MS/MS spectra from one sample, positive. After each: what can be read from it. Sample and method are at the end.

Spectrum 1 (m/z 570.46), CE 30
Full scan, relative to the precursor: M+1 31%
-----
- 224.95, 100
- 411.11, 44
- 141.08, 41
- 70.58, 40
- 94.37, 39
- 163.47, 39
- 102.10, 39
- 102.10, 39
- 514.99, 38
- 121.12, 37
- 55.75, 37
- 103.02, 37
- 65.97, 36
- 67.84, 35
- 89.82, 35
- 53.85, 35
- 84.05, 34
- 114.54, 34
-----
The ion is C29H64NO9+. This scan alone may not settle the call. It comes off at 9.2 min.

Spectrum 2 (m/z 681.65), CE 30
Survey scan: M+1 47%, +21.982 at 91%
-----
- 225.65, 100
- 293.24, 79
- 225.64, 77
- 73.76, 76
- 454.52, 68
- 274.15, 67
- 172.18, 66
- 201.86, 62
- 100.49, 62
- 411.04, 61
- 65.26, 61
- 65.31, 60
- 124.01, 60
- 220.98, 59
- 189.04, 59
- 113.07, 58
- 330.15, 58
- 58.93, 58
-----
The ion is C42H85N2O4+. This scan alone may not settle the call. It comes off at 9.2 min.

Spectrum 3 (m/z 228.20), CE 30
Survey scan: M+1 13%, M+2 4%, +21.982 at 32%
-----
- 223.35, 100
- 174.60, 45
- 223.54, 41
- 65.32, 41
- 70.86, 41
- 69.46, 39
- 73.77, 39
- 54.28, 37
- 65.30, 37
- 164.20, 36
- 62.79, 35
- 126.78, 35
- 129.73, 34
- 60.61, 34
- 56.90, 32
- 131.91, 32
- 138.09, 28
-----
The ion is C13H26NO2+. This scan alone may not settle the call. It comes off at 9.2 min.

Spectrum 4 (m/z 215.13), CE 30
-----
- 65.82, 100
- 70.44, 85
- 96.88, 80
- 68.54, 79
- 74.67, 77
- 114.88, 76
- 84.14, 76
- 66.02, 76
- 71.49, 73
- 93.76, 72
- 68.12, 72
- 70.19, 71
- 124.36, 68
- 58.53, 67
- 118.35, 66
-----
Ion formula probably C9H20NaO4+. This scan alone may not settle the call. The spectrum may be mixed. It comes off at 9.2 min.

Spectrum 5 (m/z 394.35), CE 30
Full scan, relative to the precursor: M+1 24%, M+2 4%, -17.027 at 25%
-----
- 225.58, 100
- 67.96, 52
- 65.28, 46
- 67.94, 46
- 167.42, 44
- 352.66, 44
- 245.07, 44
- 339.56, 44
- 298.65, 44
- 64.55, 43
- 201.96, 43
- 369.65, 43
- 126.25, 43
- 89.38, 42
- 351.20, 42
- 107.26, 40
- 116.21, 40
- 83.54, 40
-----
The ion is C21H48NO5+. This scan alone may not settle the call. It comes off at 9.2 min.

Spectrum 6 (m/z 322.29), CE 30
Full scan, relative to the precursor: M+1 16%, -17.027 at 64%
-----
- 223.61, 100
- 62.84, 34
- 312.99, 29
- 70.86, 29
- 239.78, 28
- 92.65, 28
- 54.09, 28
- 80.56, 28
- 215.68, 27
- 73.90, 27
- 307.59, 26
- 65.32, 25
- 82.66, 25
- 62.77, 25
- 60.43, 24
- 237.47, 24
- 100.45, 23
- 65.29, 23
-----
The ion is C17H40NO4+. This scan alone may not settle the call. It comes off at 9.2 min.

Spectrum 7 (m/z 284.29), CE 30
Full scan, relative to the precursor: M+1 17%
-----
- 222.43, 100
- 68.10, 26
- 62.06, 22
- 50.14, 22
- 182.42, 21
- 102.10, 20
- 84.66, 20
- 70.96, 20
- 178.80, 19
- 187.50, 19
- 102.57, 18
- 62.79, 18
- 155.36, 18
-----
Ion formula probably C18H38NO+. Another ion of the same compound would help confirm this. It comes off at 9.2 min.

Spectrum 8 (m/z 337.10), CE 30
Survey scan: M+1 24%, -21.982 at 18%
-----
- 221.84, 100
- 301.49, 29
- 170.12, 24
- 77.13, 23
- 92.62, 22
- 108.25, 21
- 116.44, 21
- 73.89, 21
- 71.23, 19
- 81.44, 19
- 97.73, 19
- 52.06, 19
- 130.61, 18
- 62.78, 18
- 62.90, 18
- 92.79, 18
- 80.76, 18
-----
The ion is C18H18NaO5+. Another ion of the same compound would help confirm this. It comes off at 9.2 min.

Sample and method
Mass spectrometer: Thermo Q Exactive HF-X Orbitrap
Study design: Lipidomics of plasma lipoprotein fractions separated by size exclusion chromatography from transgenic mice carrying human PNPLA3 I148M or wild-type PNPLA3. The aim is to compare triglyceride abundance across VLDL fractions to assess VLDL secretion differences.
Method: reversed phase C30, polarity switching
Run type: pooled QC
Sample metadata: sec fraction: QC Pool; material: Blood (plasma); chromatography: Reversed phase; Thermo Accucore C30 (150 x 2.1 mm, 2.6 µm)
Data set: Lipidomics characterization from plasma VLDL fractions isolated from human PNPLA3 wild type and human PNPLA3(I148M) knock in mice.
Accession: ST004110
